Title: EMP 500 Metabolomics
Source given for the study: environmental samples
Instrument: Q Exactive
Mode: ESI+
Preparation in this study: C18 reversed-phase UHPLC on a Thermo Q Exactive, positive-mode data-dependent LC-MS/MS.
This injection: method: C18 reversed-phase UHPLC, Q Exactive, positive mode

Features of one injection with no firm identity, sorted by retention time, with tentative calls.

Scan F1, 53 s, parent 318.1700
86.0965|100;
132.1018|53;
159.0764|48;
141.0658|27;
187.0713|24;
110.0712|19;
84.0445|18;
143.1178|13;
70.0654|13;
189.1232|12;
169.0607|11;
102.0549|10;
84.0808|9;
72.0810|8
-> Small ions: 143.1178 C7H15N2O+, 141.0658 C6H9N2O2+, 132.1018 C6H14NO2+, 110.0712 C5H8N3+, 102.0549 C4H8NO2+, 86.0965 C5H12N+, 84.0808 C5H10N+, 84.0445 C4H6NO+, 72.0810 C4H10N+, 70.0654 C4H8N+. Commonly read as 110.0712 (histidine immonium), 86.0965 (leucine or isoleucine immonium), 84.0445 (glutamate or glutamine fragment), though other structures fit. No formula scored well. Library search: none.

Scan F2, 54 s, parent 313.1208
104.0528|100 = C4H10NS+;
56.0500|57 = C3H6N+;
116.0706|54 = C5H10NO2+;
72.0810|51 = C4H10N+;
136.0757|47 = C8H10NO+;
70.0654|42 = C4H8N+;
86.0965|29 = C5H12N+;
249.1230|28 = C13H17N2O3+ (loss of CH4OS);
171.1492|26;
74.0603|19 = C3H8NO+;
84.0809|16 = C5H10N+;
175.0866|16 = C10H11N2O+;
182.0812|16 = C9H12NO3+;
110.0712|13
-> Likely Methionyl-tyrosine, CSCCC(N)C(=O)NC(Cc1ccc(O)cc1)C(=O)O or a close isomer (C14H20N2O4S, [M+H]+). Class: Carboxylic acids and derivatives.
Chance of each structure for C14H20N2O4S [M+H]+: Methionyl-tyrosine, CSCCC(N)C(=O)NC(Cc1ccc(O)cc1)C(=O)O, p=0.74 | something else, p=0.26

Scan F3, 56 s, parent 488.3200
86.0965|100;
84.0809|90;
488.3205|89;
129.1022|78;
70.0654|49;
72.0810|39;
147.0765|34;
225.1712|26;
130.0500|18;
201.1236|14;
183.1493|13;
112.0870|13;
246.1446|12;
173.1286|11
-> Small ions: 173.1286 C8H17N2O2+, 147.0765 C5H11N2O3+, 130.0500 C5H8NO3+, 129.1022 C6H13N2O+, 112.0870 C5H10N3+, 86.0965 C5H12N+, 84.0809 C5H10N+, 72.0810 C4H10N+, 70.0654 C4H8N+. Commonly read as 86.0965 (leucine or isoleucine immonium), 84.0809 (lysine or pipecolate immonium), 70.0654 (proline immonium), though other structures fit. No formula scored well. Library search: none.

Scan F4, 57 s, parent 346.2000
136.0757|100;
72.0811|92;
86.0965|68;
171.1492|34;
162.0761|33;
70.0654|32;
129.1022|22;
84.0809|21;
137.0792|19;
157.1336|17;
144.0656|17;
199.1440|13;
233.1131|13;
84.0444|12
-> Small ions: 171.1492 C9H19N2O+, 162.0761 C6H12NO4+, 157.1336 C8H17N2O+, 144.0656 C6H10NO3+, 136.0757 C8H10NO+, 129.1022 C6H13N2O+, 86.0965 C5H12N+, 84.0809 C5H10N+, 84.0444 C4H6NO+, 72.0811 C4H10N+, 70.0654 C4H8N+. Commonly read as 136.0757 (tyrosine immonium), 86.0965 (leucine or isoleucine immonium), 84.0809 (lysine or pipecolate immonium), though other structures fit. No formula scored well. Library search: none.

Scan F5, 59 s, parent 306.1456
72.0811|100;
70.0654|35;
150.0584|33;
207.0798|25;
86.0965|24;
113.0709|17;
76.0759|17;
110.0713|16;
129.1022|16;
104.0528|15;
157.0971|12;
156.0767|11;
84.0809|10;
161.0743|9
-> Small ions: 157.0971 C7H13N2O2+, 156.0767 C6H10N3O2+, 129.1022 C6H13N2O+, 113.0709 C5H9N2O+, 110.0713 C5H8N3+, 86.0965 C5H12N+, 84.0809 C5H10N+, 76.0759 C3H10NO+, 72.0811 C4H10N+, 70.0654 C4H8N+. Commonly read as 110.0713 (histidine immonium), 86.0965 (leucine or isoleucine immonium), 70.0654 (proline immonium), though other structures fit. No formula scored well. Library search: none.

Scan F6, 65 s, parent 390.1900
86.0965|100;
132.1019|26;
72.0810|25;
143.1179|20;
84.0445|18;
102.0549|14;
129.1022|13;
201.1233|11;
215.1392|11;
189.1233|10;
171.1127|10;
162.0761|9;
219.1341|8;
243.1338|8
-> Small ions: 171.1127 C8H15N2O2+, 143.1179 C7H15N2O+, 132.1019 C6H14NO2+, 129.1022 C6H13N2O+, 102.0549 C4H8NO2+, 86.0965 C5H12N+, 84.0445 C4H6NO+, 72.0810 C4H10N+. Commonly read as 86.0965 (leucine or isoleucine immonium), 84.0445 (glutamate or glutamine fragment), though other structures fit. No formula scored well. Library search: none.

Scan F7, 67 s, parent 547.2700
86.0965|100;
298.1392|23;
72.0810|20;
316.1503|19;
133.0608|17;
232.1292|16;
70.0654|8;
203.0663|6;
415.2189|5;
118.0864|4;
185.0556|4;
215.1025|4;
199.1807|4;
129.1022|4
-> Small ions: 86.0965 C5H12N+, 72.0810 C4H10N+, 70.0654 C4H8N+. Commonly read as 86.0965 (leucine or isoleucine immonium), though other structures fit. No formula scored well. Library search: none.

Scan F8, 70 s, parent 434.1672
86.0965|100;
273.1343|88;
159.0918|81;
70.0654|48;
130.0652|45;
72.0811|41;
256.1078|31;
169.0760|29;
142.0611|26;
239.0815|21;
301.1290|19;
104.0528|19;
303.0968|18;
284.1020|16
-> Small ions: 159.0918 C10H11N2+, 142.0611 C5H8N3O2+, 130.0652 C9H8N+, 86.0965 C5H12N+, 72.0811 C4H10N+, 70.0654 C4H8N+. Commonly read as 159.0918 (tryptophan immonium), 130.0652 (indole methylene), 86.0965 (leucine or isoleucine immonium), though other structures fit. Ranked ion formulas (unconfirmed): C19H24N5O7+, score 0.39. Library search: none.

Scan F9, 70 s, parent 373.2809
129.1022|100 = C6H13N2O+;
86.0965|95 = C5H12N+;
84.0809|59 = C5H10N+;
199.1804|30 = C11H23N2O+;
373.2815|17 = C18H37N4O4+ precursor;
147.0764|11 = C5H11N2O3+;
227.1755|11 = C12H23N2O2+;
197.1648|10 = C11H21N2O+;
72.0811|9 = C4H10N+;
161.0921|8 = C6H13N2O3+;
242.1863|8 = C12H24N3O2+;
130.0499|6 = C5H8NO3+;
101.1073|6 = C5H13N2+;
70.0654|6 = C4H8N+
-> C18H37N4O4+; most likely C18H36N4O4 as [M+H]+. No structure assigned. Class: Polypeptides.
Chance of each structure for C18H36N4O4 [M+H]+: Lys-Leu-Leu, CC(C)CC(NC(=O)C(CC(C)C)NC(=O)C(N)CCCCN)C(=O)O, p=0.08 | Lys-Leu-Ile, CCC(C)C(NC(=O)C(CC(C)C)NC(=O)C(N)CCCCN)C(=O)O, p=0.04 | Lys-Ile-Leu, CCC(C)C(NC(=O)C(N)CCCCN)C(=O)NC(CC(C)C)C(=O)O, p=0.04 | Lys-Ile-Ile, CCC(C)C(NC(=O)C(NC(=O)C(N)CCCCN)C(C)CC)C(=O)O, p=0.04 | something else, p=0.80

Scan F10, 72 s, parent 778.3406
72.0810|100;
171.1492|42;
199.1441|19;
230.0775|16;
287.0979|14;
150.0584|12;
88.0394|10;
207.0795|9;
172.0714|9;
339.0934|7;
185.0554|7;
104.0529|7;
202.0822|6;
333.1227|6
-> Small ions: 172.0714 C6H10N3O3+, 171.1492 C9H19N2O+, 88.0394 C3H6NO2+, 72.0810 C4H10N+. No formula scored well. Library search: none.

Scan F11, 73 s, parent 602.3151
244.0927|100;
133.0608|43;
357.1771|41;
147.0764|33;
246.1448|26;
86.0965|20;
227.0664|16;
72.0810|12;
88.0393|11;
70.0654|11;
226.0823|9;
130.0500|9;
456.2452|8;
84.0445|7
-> Small ions: 147.0764 C5H11N2O3+, 130.0500 C5H8NO3+, 88.0393 C3H6NO2+, 86.0965 C5H12N+, 84.0445 C4H6NO+, 72.0810 C4H10N+, 70.0654 C4H8N+. No formula scored well. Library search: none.

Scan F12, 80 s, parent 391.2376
129.1022|100 = C6H13N2O+;
84.0809|23 = C5H10N+;
120.0807|14 = C8H10N+;
104.0528|11 = C4H10NS+;
86.0965|11 = C5H12N+;
260.1424|10 = C11H22N3O2S+;
260.1966|8 = C12H26N3O3+;
391.2379|8 = C17H35N4O4S+ precursor;
72.0810|7 = C4H10N+;
70.0654|6 = C4H8N+;
56.0499|5 = C3H6N+;
165.1023|5 = C9H13N2O+;
201.1233|4 = C9H17N2O3+
-> [M+H]+ of C17H34N4O4S; a weak lead is Leu-Lys-Met, CSCCC(NC(=O)C(CCCCN)NC(=O)C(N)CC(C)C)C(=O)O or something close to it. Class: Polypeptides.

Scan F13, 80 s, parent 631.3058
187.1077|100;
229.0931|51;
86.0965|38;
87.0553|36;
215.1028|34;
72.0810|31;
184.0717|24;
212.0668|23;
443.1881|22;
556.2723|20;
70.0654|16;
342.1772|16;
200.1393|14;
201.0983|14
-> Small ions: 87.0553 C3H7N2O+, 86.0965 C5H12N+, 72.0810 C4H10N+, 70.0654 C4H8N+. Commonly read as 70.0654 (proline immonium), though other structures fit. No formula scored well. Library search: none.

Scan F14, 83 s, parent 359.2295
86.0965|100 = C5H12N+;
72.0810|45 = C4H10N+;
70.0654|41 = C4H8N+;
129.1022|20 = C6H13N2O+;
84.0809|14 = C5H10N+;
116.0706|13 = C5H10NO2+;
143.1179|12 = C7H15N2O+;
197.1285|12 = C10H17N2O2+;
189.1234|12 = C8H17N2O3+;
199.1804|10 = C11H23N2O+;
196.1444|10 = C10H18N3O+;
118.0862|9 = C5H12NO2+;
171.1127|9 = C8H15N2O2+;
110.0713|8 = C5H8N3+
-> [M+H]+ of C16H30N4O5; a weak lead is Gln-Val-Leu, CC(C)CC(NC(=O)C(NC(=O)C(N)CCC(N)=O)C(C)C)C(=O)O or something close to it.
Chance of each structure for C16H30N4O5 [M+H]+: Gln-Val-Leu, CC(C)CC(NC(=O)C(NC(=O)C(N)CCC(N)=O)C(C)C)C(=O)O, p=0.17 | Gln-Val-Ile, CCC(C)C(NC(=O)C(NC(=O)C(N)CCC(N)=O)C(C)C)C(=O)O, p=0.10 | Gln-Leu-Val, CC(C)CC(NC(=O)C(N)CCC(N)=O)C(=O)NC(C(=O)O)C(C)C, p=0.05 | something else, p=0.68

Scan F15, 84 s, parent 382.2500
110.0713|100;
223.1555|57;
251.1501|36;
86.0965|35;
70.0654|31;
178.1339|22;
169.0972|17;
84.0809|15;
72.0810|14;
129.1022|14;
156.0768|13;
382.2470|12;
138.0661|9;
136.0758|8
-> Small ions: 169.0972 C8H13N2O2+, 156.0768 C6H10N3O2+, 138.0661 C6H8N3O+, 136.0758 C8H10NO+, 129.1022 C6H13N2O+, 110.0713 C5H8N3+, 86.0965 C5H12N+, 84.0809 C5H10N+, 72.0810 C4H10N+, 70.0654 C4H8N+. Commonly read as 110.0713 (histidine immonium), 86.0965 (leucine or isoleucine immonium), 84.0809 (lysine or pipecolate immonium), though other structures fit. No formula scored well. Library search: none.

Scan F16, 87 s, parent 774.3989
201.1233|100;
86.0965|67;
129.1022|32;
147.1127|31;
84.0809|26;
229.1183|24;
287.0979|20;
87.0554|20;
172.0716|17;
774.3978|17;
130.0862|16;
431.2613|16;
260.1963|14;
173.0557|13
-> Small ions: 173.0557 C6H9N2O4+, 172.0716 C6H10N3O3+, 147.1127 C6H15N2O2+, 130.0862 C6H12NO2+, 129.1022 C6H13N2O+, 87.0554 C3H7N2O+, 86.0965 C5H12N+, 84.0809 C5H10N+. Commonly read as 86.0965 (leucine or isoleucine immonium), 84.0809 (lysine or pipecolate immonium), though other structures fit. No formula scored well. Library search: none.

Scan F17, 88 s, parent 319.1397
188.0706|100 = C11H10NO2+;
86.0965|66 = C5H12N+;
173.1285|62;
70.0654|55 = C4H8N+;
130.0651|36 = C9H8N+;
72.0810|33 = C4H10N+;
84.0809|28 = C5H10N+;
120.0807|27 = C8H10N+;
205.0973|24 = C11H13N2O2+;
129.1022|23 = C6H13N2O+;
285.0861|20;
110.0713|18 = C5H8N3+;
159.0917|17 = C10H11N2+;
302.1128|16 = C15H16N3O4+ (loss of NH3)
-> Likely Asn-Trp, NC(=O)CC(N)C(=O)NC(Cc1c[nH]c2ccccc12)C(=O)O or a close isomer (C15H18N4O4, [M+H]+). Class: Carboxylic acids and derivatives.
Chance of each structure for C15H18N4O4 [M+H]+: Asn-Trp, NC(=O)CC(N)C(=O)NC(Cc1c[nH]c2ccccc12)C(=O)O, p=0.72 | something else, p=0.28

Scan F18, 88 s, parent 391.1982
120.0807|100 = C8H10N+;
165.1022|37 = C9H13N2O+;
129.1022|33 = C6H13N2O+;
276.1337|25 = C14H18N3O3+;
86.0965|19 = C5H12N+;
70.0654|17 = C4H8N+;
84.0808|12 = C5H10N+;
116.0706|12 = C5H10NO2+;
72.0810|11 = C4H10N+;
259.1072|10 = C14H15N2O3+;
110.0713|7 = C5H8N3+;
242.0811|7 = C14H12NO3+;
104.0528|6;
84.0444|5 = C4H6NO+
-> [M+H]+ of C19H26N4O5; a weak lead is Phe-Gln-Pro, NC(=O)CCC(NC(=O)C(N)Cc1ccccc1)C(=O)N1CCCC1C(=O)O or something close to it. Class: Carboxylic acids and derivatives.
Chance of each structure for C19H26N4O5 [M+H]+: Phe-Gln-Pro, NC(=O)CCC(NC(=O)C(N)Cc1ccccc1)C(=O)N1CCCC1C(=O)O, p=0.67 | something else, p=0.33

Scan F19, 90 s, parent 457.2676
70.0654|100 = C4H8N+;
86.0965|60 = C5H12N+;
169.1336|37 = C9H17N2O+;
129.1022|33 = C6H13N2O+;
183.1492|31 = C10H19N2O+;
197.1284|28 = C10H17N2O2+;
72.0810|18 = C4H10N+;
211.1441|18 = C11H19N2O2+;
84.0808|17 = C5H10N+;
261.1441|14 = C11H21N2O5+;
457.2660|11 = C21H37N4O7+ precursor;
148.0604|9 = C5H10NO4+;
310.2115|9 = C16H28N3O3+;
247.1287|9 = C10H19N2O5+
-> C21H37N4O7+; most likely C21H36N4O7 as [M+H]+. No structure assigned.
Chance of each structure for C21H36N4O7 [M+H]+: CCC(C)C(NC(=O)C(NC(=O)C1CCCN1)C(C)C)C(=O)NC(CCC(=O)O)C(=O)O (in silico), p=0.09 | CC(C)CC(NC(=O)C(NC(=O)C1CCCN1)C(C)C)C(=O)NC(CCC(=O)O)C(=O)O (in silico), p=0.04 | something else, p=0.87

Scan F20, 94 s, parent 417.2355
86.0965|100 = C5H12N+;
70.0654|50 = C4H8N+;
72.0810|49 = C4H10N+;
84.0809|28 = C5H10N+;
129.1022|20 = C6H13N2O+;
143.1179|13 = C7H15N2O+;
148.0604|13 = C5H10NO4+;
120.0807|11 = C8H10N+;
110.0713|9 = C5H8N3+;
261.1440|8 = C11H21N2O5+;
213.1234|7 = C10H17N2O3+;
84.0445|7 = C4H6NO+;
171.1128|6 = C8H15N2O2+;
228.1342|5 = C10H18N3O3+
-> Tentative composition C18H33N4O7+.

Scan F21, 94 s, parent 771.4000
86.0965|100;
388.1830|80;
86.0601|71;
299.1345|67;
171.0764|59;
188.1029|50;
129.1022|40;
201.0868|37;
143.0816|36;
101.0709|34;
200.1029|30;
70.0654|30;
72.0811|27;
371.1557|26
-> Small ions: 171.0764 C7H11N2O3+, 143.0816 C6H11N2O2+, 129.1022 C6H13N2O+, 101.0709 C4H9N2O+, 86.0965 C5H12N+, 86.0601 C4H8NO+, 72.0811 C4H10N+, 70.0654 C4H8N+. Commonly read as 86.0965 (leucine or isoleucine immonium), 70.0654 (proline immonium), though other structures fit. No formula scored well. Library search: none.

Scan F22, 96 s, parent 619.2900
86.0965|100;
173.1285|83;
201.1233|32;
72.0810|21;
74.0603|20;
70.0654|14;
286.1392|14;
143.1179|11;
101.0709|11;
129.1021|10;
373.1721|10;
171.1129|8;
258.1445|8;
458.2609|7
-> Small ions: 173.1285 C8H17N2O2+, 171.1129 C8H15N2O2+, 143.1179 C7H15N2O+, 129.1021 C6H13N2O+, 101.0709 C4H9N2O+, 86.0965 C5H12N+, 74.0603 C3H8NO+, 72.0810 C4H10N+, 70.0654 C4H8N+. Commonly read as 86.0965 (leucine or isoleucine immonium), though other structures fit. No formula scored well. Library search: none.

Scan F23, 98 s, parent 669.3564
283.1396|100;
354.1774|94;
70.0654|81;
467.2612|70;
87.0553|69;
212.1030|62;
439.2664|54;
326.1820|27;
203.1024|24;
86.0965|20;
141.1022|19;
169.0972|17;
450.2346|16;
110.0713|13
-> Small ions: 169.0972 C8H13N2O2+, 141.1022 C7H13N2O+, 110.0713 C5H8N3+, 87.0553 C3H7N2O+, 86.0965 C5H12N+, 70.0654 C4H8N+. Commonly read as 86.0965 (leucine or isoleucine immonium), 70.0654 (proline immonium), though other structures fit. No formula scored well. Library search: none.

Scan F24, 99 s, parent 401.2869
288.2025|100 = C12H26N5O3+;
401.2870|92 = C18H37N6O4+ precursor;
86.0965|83 = C5H12N+;
72.0810|56 = C4H10N+;
70.0654|38 = C4H8N+;
172.0716|31 = C6H10N3O3+;
175.1189|26 = C6H15N4O2+;
271.1399|23 = C11H19N4O4+;
253.1656|22 = C12H21N4O2+;
271.1759|17 = C12H23N4O3+;
129.1021|14 = C6H13N2O+;
116.0705|14 = C5H10NO2+;
144.0767|11 = C5H10N3O2+;
212.1029|9 = C9H14N3O3+
-> [M+H]+ of C18H36N6O4; a weak lead is Ile-Arg-Leu, CCC(C)C(N)C(=O)NC(CCCN=C(N)N)C(=O)NC(CC(C)C)C(=O)O or something close to it. Class: Polypeptides.

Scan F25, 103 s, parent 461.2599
86.0965|100 = C5H12N+;
70.0654|24 = C4H8N+;
187.1441|14 = C9H19N2O2+;
215.1392|13 = C10H19N2O3+;
247.1291|10 = C10H19N2O5+;
120.0808|8 = C8H10N+;
110.0713|7 = C5H8N3+;
72.0810|7 = C4H10N+;
84.0809|7 = C5H10N+;
197.1285|6 = C10H17N2O2+;
129.1022|6 = C6H13N2O+;
243.1336|6 = C11H19N2O4+;
235.1074|5 = C12H15N2O3+;
201.1234|5 = C9H17N2O3+
-> Ion formula C20H37N4O8+; adduct and structure open. This scan alone may not settle the call.

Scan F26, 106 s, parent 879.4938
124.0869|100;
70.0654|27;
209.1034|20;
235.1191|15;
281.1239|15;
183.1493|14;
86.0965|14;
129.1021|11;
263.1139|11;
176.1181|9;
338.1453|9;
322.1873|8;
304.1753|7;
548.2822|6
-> Small ions: 129.1021 C6H13N2O+, 124.0869 C6H10N3+, 86.0965 C5H12N+, 70.0654 C4H8N+. Commonly read as 70.0654 (proline immonium), though other structures fit. No formula scored well. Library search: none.

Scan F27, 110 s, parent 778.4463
124.0870|100 = C6H10N3+;
70.0654|30 = C4H8N+;
209.1034|18 = C9H13N4O2+;
183.1492|16 = C10H19N2O+;
86.0965|14 = C5H12N+;
281.1241|14 = C12H17N4O4+;
235.1190|13 = C11H15N4O2+;
439.2668|11;
778.4467|10 = C37H56N13O6+ precursor;
263.1137|9 = C12H15N4O3+;
176.1184|8 = C10H14N3+;
338.1454|6 = C14H20N5O5+;
211.1440|6 = C11H19N2O2+;
491.2613|6
-> Tentative composition C37H56N13O6+.

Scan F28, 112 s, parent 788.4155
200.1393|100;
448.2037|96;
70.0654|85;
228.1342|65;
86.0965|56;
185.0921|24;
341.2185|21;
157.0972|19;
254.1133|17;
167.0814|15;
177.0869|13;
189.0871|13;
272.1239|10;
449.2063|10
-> Small ions: 167.0814 C8H11N2O2+, 157.0972 C7H13N2O2+, 86.0965 C5H12N+, 70.0654 C4H8N+. Commonly read as 86.0965 (leucine or isoleucine immonium), 70.0654 (proline immonium), though other structures fit. No formula scored well. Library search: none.

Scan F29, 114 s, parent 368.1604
136.0757|100 = C8H10NO+;
86.0965|54 = C5H12N+;
188.0706|43 = C11H10NO2+;
70.0654|39 = C4H8N+;
205.0972|27 = C11H13N2O2+;
84.0809|14 = C5H10N+;
120.0808|14 = C8H10N+;
110.0713|13 = C5H8N3+;
129.1022|9 = C6H13N2O+;
72.0810|9 = C4H10N+;
368.1609|7 = C20H22N3O4+ precursor;
132.1019|7 = C6H14NO2+;
159.0916|7 = C10H11N2+;
119.0491|6 = C8H7O+
-> [M+H]+ of C20H21N3O4; a weak lead is YW dipeptide, NC(Cc1ccc(O)cc1)C(=O)NC(Cc1c[nH]c2ccccc12)C(=O)O or something close to it. Class: Carboxylic acids and derivatives.
Chance of each structure for C20H21N3O4 [M+H]+: YW dipeptide, NC(Cc1ccc(O)cc1)C(=O)NC(Cc1c[nH]c2ccccc12)C(=O)O, p=0.63 | something else, p=0.37
